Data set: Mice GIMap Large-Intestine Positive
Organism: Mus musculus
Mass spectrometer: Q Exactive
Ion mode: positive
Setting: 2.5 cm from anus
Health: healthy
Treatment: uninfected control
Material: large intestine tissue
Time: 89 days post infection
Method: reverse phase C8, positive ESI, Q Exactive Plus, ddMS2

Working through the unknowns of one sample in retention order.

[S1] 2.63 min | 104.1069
58.065 329 C3H8N+ (loss of C2H6O)
60.081 270 C3H10N+ (loss of C2H4O)
60.958 11
61.011 17
69.034 30
86.060 49
86.096 15 C5H12N+ (loss of H2O)
87.044 98
104.107 999 C5H14NO+ precursor
ID: [M]+ of C5H14NO; a weak lead is Choline, C[N+](C)(C)CCO or something close to it. Estimated probability 0.67.
Chance of each structure for C5H14NO [M]+: Choline, C[N+](C)(C)CCO 47% | none of these 53%

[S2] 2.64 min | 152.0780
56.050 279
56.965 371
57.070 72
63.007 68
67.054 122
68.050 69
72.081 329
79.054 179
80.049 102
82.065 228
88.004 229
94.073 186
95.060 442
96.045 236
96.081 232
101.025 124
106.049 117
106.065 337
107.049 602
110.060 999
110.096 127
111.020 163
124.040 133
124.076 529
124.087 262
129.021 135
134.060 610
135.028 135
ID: By mass alone: 82.065 C5H8N+, 72.081 C4H10N+, 68.050 C4H6N+, 57.070 C4H9+, 56.050 C3H6N+.

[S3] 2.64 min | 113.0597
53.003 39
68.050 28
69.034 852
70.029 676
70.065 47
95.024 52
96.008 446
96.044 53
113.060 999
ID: Ion formula C6H9O2+; adduct and structure open.
